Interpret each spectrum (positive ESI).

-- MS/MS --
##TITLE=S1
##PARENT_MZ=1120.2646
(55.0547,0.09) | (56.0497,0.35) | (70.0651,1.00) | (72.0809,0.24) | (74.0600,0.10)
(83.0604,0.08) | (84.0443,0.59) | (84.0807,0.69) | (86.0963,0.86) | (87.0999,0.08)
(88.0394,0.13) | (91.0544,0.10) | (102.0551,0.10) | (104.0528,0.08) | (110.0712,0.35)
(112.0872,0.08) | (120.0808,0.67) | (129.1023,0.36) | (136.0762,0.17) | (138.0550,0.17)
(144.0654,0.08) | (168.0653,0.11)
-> By mass alone: 168.0653 C8H10NO3+, 144.0654 C6H10NO3+, 138.0550 C7H8NO2+, 129.1023 C6H13N2O+, 120.0808 C8H10N+, 112.0872 C5H10N3+, 110.0712 C5H8N3+, 102.0551 C4H8NO2+, 91.0544 C7H7+, 88.0394 C3H6NO2+, 86.0963 C5H12N+, 84.0807 C5H10N+, 84.0443 C4H6NO+, 83.0604 C4H7N2+, 74.0600 C3H8NO+, 72.0809 C4H10N+, 70.0651 C4H8N+, 56.0497 C3H6N+, 55.0547 C4H7+. Possible markers: 120.0808 (phenylalanine immonium), 110.0712 (histidine immonium), 86.0963 (leucine or isoleucine immonium). RT = 5.3 min

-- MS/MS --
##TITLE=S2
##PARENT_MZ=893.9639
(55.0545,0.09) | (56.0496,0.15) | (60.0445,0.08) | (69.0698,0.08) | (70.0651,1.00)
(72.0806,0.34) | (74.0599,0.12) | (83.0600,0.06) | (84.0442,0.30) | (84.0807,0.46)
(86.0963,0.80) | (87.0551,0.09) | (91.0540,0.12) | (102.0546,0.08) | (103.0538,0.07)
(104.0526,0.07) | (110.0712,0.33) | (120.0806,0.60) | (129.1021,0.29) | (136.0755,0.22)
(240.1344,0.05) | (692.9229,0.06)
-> By mass alone: 136.0755 C8H10NO+, 129.1021 C6H13N2O+, 120.0806 C8H10N+, 110.0712 C5H8N3+, 103.0538 C8H7+, 102.0546 C4H8NO2+, 91.0540 C7H7+, 87.0551 C3H7N2O+, 86.0963 C5H12N+, 84.0807 C5H10N+, 84.0442 C4H6NO+, 83.0600 C4H7N2+, 74.0599 C3H8NO+, 72.0806 C4H10N+, 70.0651 C4H8N+, 69.0698 C5H9+, 60.0445 C2H6NO+, 56.0496 C3H6N+, 55.0545 C4H7+. Possible markers: 136.0755 (tyrosine immonium), 120.0806 (phenylalanine immonium), 110.0712 (histidine immonium). RT = 5.3 min

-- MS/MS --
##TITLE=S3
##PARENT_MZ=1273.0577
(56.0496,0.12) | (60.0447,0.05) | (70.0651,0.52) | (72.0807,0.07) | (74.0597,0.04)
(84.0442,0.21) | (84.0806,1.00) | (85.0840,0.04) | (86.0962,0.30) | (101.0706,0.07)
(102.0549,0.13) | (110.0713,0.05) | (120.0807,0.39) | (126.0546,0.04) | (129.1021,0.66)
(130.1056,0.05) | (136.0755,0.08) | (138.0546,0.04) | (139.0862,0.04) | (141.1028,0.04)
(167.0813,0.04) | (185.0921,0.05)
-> By mass alone: 136.0755 C8H10NO+, 129.1021 C6H13N2O+, 120.0807 C8H10N+, 102.0549 C4H8NO2+, 101.0706 C4H9N2O+, 86.0962 C5H12N+, 84.0806 C5H10N+, 84.0442 C4H6NO+, 72.0807 C4H10N+, 70.0651 C4H8N+, 60.0447 C2H6NO+, 56.0496 C3H6N+. Possible markers: 120.0807 (phenylalanine immonium), 86.0962 (leucine or isoleucine immonium), 84.0806 (lysine or pipecolate immonium). RT = 5.3 min

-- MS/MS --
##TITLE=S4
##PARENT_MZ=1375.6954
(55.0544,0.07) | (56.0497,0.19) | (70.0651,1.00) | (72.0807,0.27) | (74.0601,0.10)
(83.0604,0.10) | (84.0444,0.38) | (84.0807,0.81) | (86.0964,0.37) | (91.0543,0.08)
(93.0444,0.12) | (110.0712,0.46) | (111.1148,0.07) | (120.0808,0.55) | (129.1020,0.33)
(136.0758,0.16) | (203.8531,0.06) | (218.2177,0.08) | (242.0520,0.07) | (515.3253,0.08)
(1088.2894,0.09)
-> By mass alone: 136.0758 C8H10NO+, 129.1020 C6H13N2O+, 120.0808 C8H10N+, 110.0712 C5H8N3+, 93.0444 C5H5N2+, 91.0543 C7H7+, 86.0964 C5H12N+, 84.0807 C5H10N+, 84.0444 C4H6NO+, 83.0604 C4H7N2+, 74.0601 C3H8NO+, 72.0807 C4H10N+, 70.0651 C4H8N+, 56.0497 C3H6N+, 55.0544 C4H7+. Possible markers: 136.0758 (tyrosine immonium), 120.0808 (phenylalanine immonium), 110.0712 (histidine immonium). RT = 5.3 min

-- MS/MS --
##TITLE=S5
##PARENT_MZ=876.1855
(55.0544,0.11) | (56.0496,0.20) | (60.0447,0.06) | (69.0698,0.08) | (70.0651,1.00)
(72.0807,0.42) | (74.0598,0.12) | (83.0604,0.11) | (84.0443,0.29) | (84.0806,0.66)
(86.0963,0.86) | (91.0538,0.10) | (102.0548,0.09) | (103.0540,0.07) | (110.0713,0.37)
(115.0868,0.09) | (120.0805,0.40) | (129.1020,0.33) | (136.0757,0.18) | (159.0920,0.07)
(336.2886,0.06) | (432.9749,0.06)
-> By mass alone: 159.0920 C10H11N2+, 136.0757 C8H10NO+, 129.1020 C6H13N2O+, 120.0805 C8H10N+, 115.0868 C5H11N2O+, 110.0713 C5H8N3+, 103.0540 C8H7+, 102.0548 C4H8NO2+, 91.0538 C7H7+, 86.0963 C5H12N+, 84.0806 C5H10N+, 84.0443 C4H6NO+, 83.0604 C4H7N2+, 74.0598 C3H8NO+, 72.0807 C4H10N+, 70.0651 C4H8N+, 69.0698 C5H9+, 60.0447 C2H6NO+, 56.0496 C3H6N+, 55.0544 C4H7+. Possible markers: 136.0757 (tyrosine immonium), 120.0805 (phenylalanine immonium), 110.0713 (histidine immonium). RT = 5.2 min

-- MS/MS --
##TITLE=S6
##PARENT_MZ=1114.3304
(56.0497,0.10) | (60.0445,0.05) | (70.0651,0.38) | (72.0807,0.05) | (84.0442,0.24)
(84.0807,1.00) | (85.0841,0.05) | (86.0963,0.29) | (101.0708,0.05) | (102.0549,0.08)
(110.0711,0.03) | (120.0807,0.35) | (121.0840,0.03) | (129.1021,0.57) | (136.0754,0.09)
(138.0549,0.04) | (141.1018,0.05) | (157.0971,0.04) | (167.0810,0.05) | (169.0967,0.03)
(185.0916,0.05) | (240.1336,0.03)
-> By mass alone: 136.0754 C8H10NO+, 129.1021 C6H13N2O+, 120.0807 C8H10N+, 102.0549 C4H8NO2+, 86.0963 C5H12N+, 84.0807 C5H10N+, 84.0442 C4H6NO+, 72.0807 C4H10N+, 70.0651 C4H8N+, 56.0497 C3H6N+. Possible markers: 120.0807 (phenylalanine immonium), 86.0963 (leucine or isoleucine immonium), 84.0807 (lysine or pipecolate immonium). RT = 5.3 min

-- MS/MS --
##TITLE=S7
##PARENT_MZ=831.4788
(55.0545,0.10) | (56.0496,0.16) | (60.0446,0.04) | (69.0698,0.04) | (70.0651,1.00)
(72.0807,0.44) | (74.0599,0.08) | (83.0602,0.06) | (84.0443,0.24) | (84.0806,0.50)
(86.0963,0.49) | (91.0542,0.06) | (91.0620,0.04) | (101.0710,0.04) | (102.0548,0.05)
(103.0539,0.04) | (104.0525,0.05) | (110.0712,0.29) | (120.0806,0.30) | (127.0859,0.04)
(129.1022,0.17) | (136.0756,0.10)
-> By mass alone: 136.0756 C8H10NO+, 129.1022 C6H13N2O+, 120.0806 C8H10N+, 110.0712 C5H8N3+, 102.0548 C4H8NO2+, 91.0542 C7H7+, 86.0963 C5H12N+, 84.0806 C5H10N+, 84.0443 C4H6NO+, 83.0602 C4H7N2+, 74.0599 C3H8NO+, 72.0807 C4H10N+, 70.0651 C4H8N+, 56.0496 C3H6N+, 55.0545 C4H7+. Possible markers: 120.0806 (phenylalanine immonium), 110.0712 (histidine immonium), 86.0963 (leucine or isoleucine immonium). RT = 5.3 min

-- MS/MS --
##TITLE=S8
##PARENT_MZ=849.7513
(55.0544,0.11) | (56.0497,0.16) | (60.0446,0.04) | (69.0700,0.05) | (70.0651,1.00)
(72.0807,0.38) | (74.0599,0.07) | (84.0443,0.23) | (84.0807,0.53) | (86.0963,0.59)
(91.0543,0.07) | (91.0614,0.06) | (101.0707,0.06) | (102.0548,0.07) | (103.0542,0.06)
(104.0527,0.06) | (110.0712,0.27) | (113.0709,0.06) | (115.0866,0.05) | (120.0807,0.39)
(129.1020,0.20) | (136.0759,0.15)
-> By mass alone: 136.0759 C8H10NO+, 129.1020 C6H13N2O+, 120.0807 C8H10N+, 113.0709 C5H9N2O+, 110.0712 C5H8N3+, 103.0542 C8H7+, 102.0548 C4H8NO2+, 101.0707 C4H9N2O+, 91.0543 C7H7+, 86.0963 C5H12N+, 84.0807 C5H10N+, 84.0443 C4H6NO+, 74.0599 C3H8NO+, 72.0807 C4H10N+, 70.0651 C4H8N+, 69.0700 C5H9+, 56.0497 C3H6N+, 55.0544 C4H7+. Possible markers: 120.0807 (phenylalanine immonium), 110.0712 (histidine immonium), 86.0963 (leucine or isoleucine immonium). RT = 5.3 min

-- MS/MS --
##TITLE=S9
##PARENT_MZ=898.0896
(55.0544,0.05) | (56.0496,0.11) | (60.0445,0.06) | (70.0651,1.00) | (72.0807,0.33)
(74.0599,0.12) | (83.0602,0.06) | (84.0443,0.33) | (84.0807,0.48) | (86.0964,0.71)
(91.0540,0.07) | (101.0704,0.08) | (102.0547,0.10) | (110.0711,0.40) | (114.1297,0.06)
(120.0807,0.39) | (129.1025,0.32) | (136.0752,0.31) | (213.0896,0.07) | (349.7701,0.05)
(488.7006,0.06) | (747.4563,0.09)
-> By mass alone: 136.0752 C8H10NO+, 129.1025 C6H13N2O+, 120.0807 C8H10N+, 110.0711 C5H8N3+, 102.0547 C4H8NO2+, 101.0704 C4H9N2O+, 91.0540 C7H7+, 86.0964 C5H12N+, 84.0807 C5H10N+, 84.0443 C4H6NO+, 83.0602 C4H7N2+, 74.0599 C3H8NO+, 72.0807 C4H10N+, 70.0651 C4H8N+, 60.0445 C2H6NO+, 56.0496 C3H6N+. Possible markers: 136.0752 (tyrosine immonium), 120.0807 (phenylalanine immonium), 110.0711 (histidine immonium). RT = 5.2 min

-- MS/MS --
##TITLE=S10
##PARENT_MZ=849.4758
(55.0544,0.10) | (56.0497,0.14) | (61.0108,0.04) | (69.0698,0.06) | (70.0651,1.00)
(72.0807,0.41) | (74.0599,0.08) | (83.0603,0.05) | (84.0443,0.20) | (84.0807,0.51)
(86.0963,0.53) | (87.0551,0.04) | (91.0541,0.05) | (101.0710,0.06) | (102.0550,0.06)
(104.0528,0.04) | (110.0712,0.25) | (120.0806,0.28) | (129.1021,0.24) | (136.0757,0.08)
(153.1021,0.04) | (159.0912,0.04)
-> By mass alone: 136.0757 C8H10NO+, 129.1021 C6H13N2O+, 120.0806 C8H10N+, 110.0712 C5H8N3+, 102.0550 C4H8NO2+, 101.0710 C4H9N2O+, 86.0963 C5H12N+, 84.0807 C5H10N+, 84.0443 C4H6NO+, 74.0599 C3H8NO+, 72.0807 C4H10N+, 70.0651 C4H8N+, 69.0698 C5H9+, 56.0497 C3H6N+, 55.0544 C4H7+. Possible markers: 120.0806 (phenylalanine immonium), 110.0712 (histidine immonium), 86.0963 (leucine or isoleucine immonium). RT = 5.2 min

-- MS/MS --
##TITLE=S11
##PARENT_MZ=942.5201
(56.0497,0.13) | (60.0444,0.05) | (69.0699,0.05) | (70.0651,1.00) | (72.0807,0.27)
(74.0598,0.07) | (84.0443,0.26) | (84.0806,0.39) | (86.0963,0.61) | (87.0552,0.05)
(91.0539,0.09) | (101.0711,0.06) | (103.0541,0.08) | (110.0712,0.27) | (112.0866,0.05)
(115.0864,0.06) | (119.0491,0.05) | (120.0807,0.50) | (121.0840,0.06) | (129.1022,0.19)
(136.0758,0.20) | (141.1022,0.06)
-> By mass alone: 141.1022 C7H13N2O+, 136.0758 C8H10NO+, 129.1022 C6H13N2O+, 120.0807 C8H10N+, 115.0864 C5H11N2O+, 112.0866 C5H10N3+, 110.0712 C5H8N3+, 103.0541 C8H7+, 101.0711 C4H9N2O+, 91.0539 C7H7+, 87.0552 C3H7N2O+, 86.0963 C5H12N+, 84.0806 C5H10N+, 84.0443 C4H6NO+, 74.0598 C3H8NO+, 72.0807 C4H10N+, 70.0651 C4H8N+, 60.0444 C2H6NO+, 56.0497 C3H6N+. Possible markers: 136.0758 (tyrosine immonium), 120.0807 (phenylalanine immonium), 110.0712 (histidine immonium). RT = 5.3 min

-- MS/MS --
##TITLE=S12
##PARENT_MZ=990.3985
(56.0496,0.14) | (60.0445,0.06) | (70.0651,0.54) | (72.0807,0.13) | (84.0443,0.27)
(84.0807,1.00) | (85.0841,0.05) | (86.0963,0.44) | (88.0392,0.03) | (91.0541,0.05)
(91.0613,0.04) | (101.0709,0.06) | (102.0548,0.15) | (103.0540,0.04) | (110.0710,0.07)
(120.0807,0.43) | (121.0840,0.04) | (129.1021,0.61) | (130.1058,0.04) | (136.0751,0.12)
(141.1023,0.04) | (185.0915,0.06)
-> By mass alone: 136.0751 C8H10NO+, 129.1021 C6H13N2O+, 120.0807 C8H10N+, 110.0710 C5H8N3+, 102.0548 C4H8NO2+, 101.0709 C4H9N2O+, 86.0963 C5H12N+, 84.0807 C5H10N+, 84.0443 C4H6NO+, 72.0807 C4H10N+, 70.0651 C4H8N+, 60.0445 C2H6NO+, 56.0496 C3H6N+. Possible markers: 120.0807 (phenylalanine immonium), 86.0963 (leucine or isoleucine immonium), 84.0807 (lysine or pipecolate immonium). RT = 5.2 min

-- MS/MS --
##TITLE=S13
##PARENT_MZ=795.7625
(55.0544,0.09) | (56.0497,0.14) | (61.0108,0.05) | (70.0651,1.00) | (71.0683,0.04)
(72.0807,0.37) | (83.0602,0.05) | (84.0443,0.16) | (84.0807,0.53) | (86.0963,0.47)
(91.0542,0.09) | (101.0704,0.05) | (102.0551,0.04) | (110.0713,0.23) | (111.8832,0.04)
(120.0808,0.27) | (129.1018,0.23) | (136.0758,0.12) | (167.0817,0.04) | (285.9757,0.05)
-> By mass alone: 136.0758 C8H10NO+, 129.1018 C6H13N2O+, 120.0808 C8H10N+, 110.0713 C5H8N3+, 91.0542 C7H7+, 86.0963 C5H12N+, 84.0807 C5H10N+, 84.0443 C4H6NO+, 83.0602 C4H7N2+, 72.0807 C4H10N+, 70.0651 C4H8N+, 56.0497 C3H6N+, 55.0544 C4H7+. Possible markers: 120.0808 (phenylalanine immonium), 110.0713 (histidine immonium), 86.0963 (leucine or isoleucine immonium). RT = 5.2 min

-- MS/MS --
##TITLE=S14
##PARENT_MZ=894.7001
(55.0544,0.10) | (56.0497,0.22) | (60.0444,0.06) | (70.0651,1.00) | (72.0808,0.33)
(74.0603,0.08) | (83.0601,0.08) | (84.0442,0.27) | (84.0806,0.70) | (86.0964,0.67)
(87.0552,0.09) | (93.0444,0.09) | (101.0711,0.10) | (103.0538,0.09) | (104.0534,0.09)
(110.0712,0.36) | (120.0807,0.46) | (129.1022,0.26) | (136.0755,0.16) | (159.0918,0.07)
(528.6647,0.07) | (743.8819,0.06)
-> By mass alone: 159.0918 C10H11N2+, 136.0755 C8H10NO+, 129.1022 C6H13N2O+, 120.0807 C8H10N+, 110.0712 C5H8N3+, 103.0538 C8H7+, 101.0711 C4H9N2O+, 93.0444 C5H5N2+, 87.0552 C3H7N2O+, 86.0964 C5H12N+, 84.0806 C5H10N+, 84.0442 C4H6NO+, 83.0601 C4H7N2+, 74.0603 C3H8NO+, 72.0808 C4H10N+, 70.0651 C4H8N+, 60.0444 C2H6NO+, 56.0497 C3H6N+, 55.0544 C4H7+. Possible markers: 136.0755 (tyrosine immonium), 120.0807 (phenylalanine immonium), 110.0712 (histidine immonium). RT = 5.2 min

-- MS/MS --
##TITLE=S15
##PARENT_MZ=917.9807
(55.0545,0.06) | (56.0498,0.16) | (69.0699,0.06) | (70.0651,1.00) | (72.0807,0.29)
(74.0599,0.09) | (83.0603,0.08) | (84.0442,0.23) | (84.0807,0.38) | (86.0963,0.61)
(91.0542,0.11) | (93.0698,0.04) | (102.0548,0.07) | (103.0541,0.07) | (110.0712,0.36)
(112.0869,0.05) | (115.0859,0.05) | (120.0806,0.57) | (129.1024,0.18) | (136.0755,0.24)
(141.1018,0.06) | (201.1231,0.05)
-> By mass alone: 141.1018 C7H13N2O+, 136.0755 C8H10NO+, 129.1024 C6H13N2O+, 120.0806 C8H10N+, 112.0869 C5H10N3+, 110.0712 C5H8N3+, 103.0541 C8H7+, 102.0548 C4H8NO2+, 91.0542 C7H7+, 86.0963 C5H12N+, 84.0807 C5H10N+, 84.0442 C4H6NO+, 83.0603 C4H7N2+, 74.0599 C3H8NO+, 72.0807 C4H10N+, 70.0651 C4H8N+, 69.0699 C5H9+, 56.0498 C3H6N+, 55.0545 C4H7+. Possible markers: 136.0755 (tyrosine immonium), 120.0806 (phenylalanine immonium), 110.0712 (histidine immonium). RT = 5.3 min

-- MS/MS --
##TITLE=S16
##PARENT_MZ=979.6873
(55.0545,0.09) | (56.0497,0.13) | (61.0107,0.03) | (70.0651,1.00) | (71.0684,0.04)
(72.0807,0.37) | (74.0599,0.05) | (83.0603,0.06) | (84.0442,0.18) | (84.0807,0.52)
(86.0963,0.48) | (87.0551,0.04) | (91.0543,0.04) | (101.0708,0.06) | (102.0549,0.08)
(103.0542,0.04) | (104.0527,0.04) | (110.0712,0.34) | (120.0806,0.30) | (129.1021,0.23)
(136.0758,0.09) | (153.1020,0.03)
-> By mass alone: 136.0758 C8H10NO+, 129.1021 C6H13N2O+, 120.0806 C8H10N+, 110.0712 C5H8N3+, 102.0549 C4H8NO2+, 101.0708 C4H9N2O+, 86.0963 C5H12N+, 84.0807 C5H10N+, 84.0442 C4H6NO+, 83.0603 C4H7N2+, 74.0599 C3H8NO+, 72.0807 C4H10N+, 70.0651 C4H8N+, 56.0497 C3H6N+, 55.0545 C4H7+. Possible markers: 120.0806 (phenylalanine immonium), 110.0712 (histidine immonium), 86.0963 (leucine or isoleucine immonium). RT = 5.2 min

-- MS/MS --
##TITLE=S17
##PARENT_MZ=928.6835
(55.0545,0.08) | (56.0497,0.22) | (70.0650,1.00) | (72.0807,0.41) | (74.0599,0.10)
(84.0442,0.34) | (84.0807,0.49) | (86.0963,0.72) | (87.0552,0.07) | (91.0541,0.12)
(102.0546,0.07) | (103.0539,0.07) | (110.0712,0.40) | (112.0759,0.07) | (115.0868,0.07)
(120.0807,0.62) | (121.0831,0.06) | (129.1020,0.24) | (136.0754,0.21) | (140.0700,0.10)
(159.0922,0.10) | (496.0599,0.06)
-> Probably CAR 18:2;O2, C25H45NO6, as [2M+NH4]+. Another ion of the same compound would help confirm this. (p = 0.70). RT = 5.3 min.
Peak assignments: 55.0545 = C4H7+; 56.0497 = C3H6N+; 70.0650 = C4H8N+; 72.0807 = C4H10N+; 74.0599 = C3H8NO+; 84.0442 = C4H6NO+; 84.0807 = C5H10N+; 86.0963 = C5H12N+; 87.0552 = C3H7N2O+; 91.0541 = C7H7+; 102.0546 = C4H8NO2+; 103.0539 = C8H7+; 110.0712 = C5H8N3+; 115.0868 = C5H11N2O+; 120.0807 = C8H10N+; 129.1020 = C6H13N2O+; 136.0754 = C8H10NO+; 140.0700 = C7H10NO2+; 159.0922 = C10H11N2+

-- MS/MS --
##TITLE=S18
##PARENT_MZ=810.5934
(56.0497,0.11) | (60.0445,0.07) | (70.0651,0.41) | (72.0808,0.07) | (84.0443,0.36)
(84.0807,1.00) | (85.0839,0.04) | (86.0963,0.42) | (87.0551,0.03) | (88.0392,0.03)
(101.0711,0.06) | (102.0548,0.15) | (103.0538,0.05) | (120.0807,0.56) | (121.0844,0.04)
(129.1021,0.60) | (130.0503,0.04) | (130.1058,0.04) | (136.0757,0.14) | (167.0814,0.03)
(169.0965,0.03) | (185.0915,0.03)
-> By mass alone: 136.0757 C8H10NO+, 129.1021 C6H13N2O+, 120.0807 C8H10N+, 103.0538 C8H7+, 102.0548 C4H8NO2+, 101.0711 C4H9N2O+, 86.0963 C5H12N+, 84.0807 C5H10N+, 84.0443 C4H6NO+, 72.0808 C4H10N+, 70.0651 C4H8N+, 60.0445 C2H6NO+, 56.0497 C3H6N+. Possible markers: 120.0807 (phenylalanine immonium), 86.0963 (leucine or isoleucine immonium), 84.0807 (lysine or pipecolate immonium). RT = 5.3 min

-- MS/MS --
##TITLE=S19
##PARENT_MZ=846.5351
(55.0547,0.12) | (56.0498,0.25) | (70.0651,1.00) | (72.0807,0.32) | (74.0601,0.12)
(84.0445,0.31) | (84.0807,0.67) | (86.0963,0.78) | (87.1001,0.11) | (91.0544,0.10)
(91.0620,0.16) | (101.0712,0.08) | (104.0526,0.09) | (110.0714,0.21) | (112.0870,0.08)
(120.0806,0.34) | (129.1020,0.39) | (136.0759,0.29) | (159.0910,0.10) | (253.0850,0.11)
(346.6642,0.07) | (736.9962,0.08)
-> By mass alone: 159.0910 C10H11N2+, 136.0759 C8H10NO+, 129.1020 C6H13N2O+, 120.0806 C8H10N+, 112.0870 C5H10N3+, 110.0714 C5H8N3+, 101.0712 C4H9N2O+, 91.0544 C7H7+, 86.0963 C5H12N+, 84.0807 C5H10N+, 84.0445 C4H6NO+, 74.0601 C3H8NO+, 72.0807 C4H10N+, 70.0651 C4H8N+, 56.0498 C3H6N+, 55.0547 C4H7+. Possible markers: 136.0759 (tyrosine immonium), 120.0806 (phenylalanine immonium), 110.0714 (histidine immonium). RT = 5.2 min

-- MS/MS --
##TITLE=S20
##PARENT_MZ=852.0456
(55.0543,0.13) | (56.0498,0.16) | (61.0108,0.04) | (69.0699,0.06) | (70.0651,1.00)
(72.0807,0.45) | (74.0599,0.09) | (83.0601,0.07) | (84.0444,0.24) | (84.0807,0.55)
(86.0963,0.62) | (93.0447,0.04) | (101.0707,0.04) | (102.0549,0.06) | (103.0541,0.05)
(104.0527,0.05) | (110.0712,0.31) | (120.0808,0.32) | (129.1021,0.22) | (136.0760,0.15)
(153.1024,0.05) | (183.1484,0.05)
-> By mass alone: 136.0760 C8H10NO+, 129.1021 C6H13N2O+, 120.0808 C8H10N+, 110.0712 C5H8N3+, 103.0541 C8H7+, 102.0549 C4H8NO2+, 86.0963 C5H12N+, 84.0807 C5H10N+, 84.0444 C4H6NO+, 83.0601 C4H7N2+, 74.0599 C3H8NO+, 72.0807 C4H10N+, 70.0651 C4H8N+, 69.0699 C5H9+, 56.0498 C3H6N+, 55.0543 C4H7+. Possible markers: 136.0760 (tyrosine immonium), 120.0808 (phenylalanine immonium), 110.0712 (histidine immonium). RT = 5.2 min

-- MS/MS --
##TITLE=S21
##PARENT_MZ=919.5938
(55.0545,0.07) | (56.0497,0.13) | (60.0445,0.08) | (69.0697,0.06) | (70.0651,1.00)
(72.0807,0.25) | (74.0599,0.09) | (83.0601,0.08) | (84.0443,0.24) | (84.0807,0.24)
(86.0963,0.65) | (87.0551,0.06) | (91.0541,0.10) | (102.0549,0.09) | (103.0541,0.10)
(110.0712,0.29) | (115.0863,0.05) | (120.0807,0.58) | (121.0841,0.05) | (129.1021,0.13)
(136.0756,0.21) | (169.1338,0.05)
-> By mass alone: 169.1338 C9H17N2O+, 136.0756 C8H10NO+, 129.1021 C6H13N2O+, 120.0807 C8H10N+, 115.0863 C5H11N2O+, 110.0712 C5H8N3+, 103.0541 C8H7+, 102.0549 C4H8NO2+, 91.0541 C7H7+, 87.0551 C3H7N2O+, 86.0963 C5H12N+, 84.0807 C5H10N+, 84.0443 C4H6NO+, 83.0601 C4H7N2+, 74.0599 C3H8NO+, 72.0807 C4H10N+, 70.0651 C4H8N+, 69.0697 C5H9+, 60.0445 C2H6NO+, 56.0497 C3H6N+, 55.0545 C4H7+. Possible markers: 136.0756 (tyrosine immonium), 120.0807 (phenylalanine immonium), 110.0712 (histidine immonium). RT = 5.3 min

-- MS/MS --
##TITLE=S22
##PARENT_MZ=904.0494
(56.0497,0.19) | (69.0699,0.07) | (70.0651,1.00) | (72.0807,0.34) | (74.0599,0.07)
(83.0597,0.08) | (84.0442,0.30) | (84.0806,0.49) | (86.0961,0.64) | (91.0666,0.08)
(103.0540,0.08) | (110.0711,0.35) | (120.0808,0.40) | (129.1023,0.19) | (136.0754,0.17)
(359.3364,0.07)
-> By mass alone: 136.0754 C8H10NO+, 129.1023 C6H13N2O+, 120.0808 C8H10N+, 110.0711 C5H8N3+, 103.0540 C8H7+, 86.0961 C5H12N+, 84.0806 C5H10N+, 84.0442 C4H6NO+, 83.0597 C4H7N2+, 74.0599 C3H8NO+, 72.0807 C4H10N+, 70.0651 C4H8N+, 69.0699 C5H9+, 56.0497 C3H6N+. Possible markers: 136.0754 (tyrosine immonium), 120.0808 (phenylalanine immonium), 110.0711 (histidine immonium). RT = 5.3 min

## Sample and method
Source: Mus musculus
Mass spectrometer: Q Exactive
Preparation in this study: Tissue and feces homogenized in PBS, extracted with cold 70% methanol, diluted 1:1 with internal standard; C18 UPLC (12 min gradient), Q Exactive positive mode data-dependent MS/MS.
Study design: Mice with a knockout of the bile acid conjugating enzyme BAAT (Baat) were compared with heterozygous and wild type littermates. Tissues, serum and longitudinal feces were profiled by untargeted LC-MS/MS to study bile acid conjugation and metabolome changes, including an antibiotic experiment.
Material: kidney
Genotype: wild type
Extract: 70% methanol
Title: BAAT knockout mouse metabolome
Accession: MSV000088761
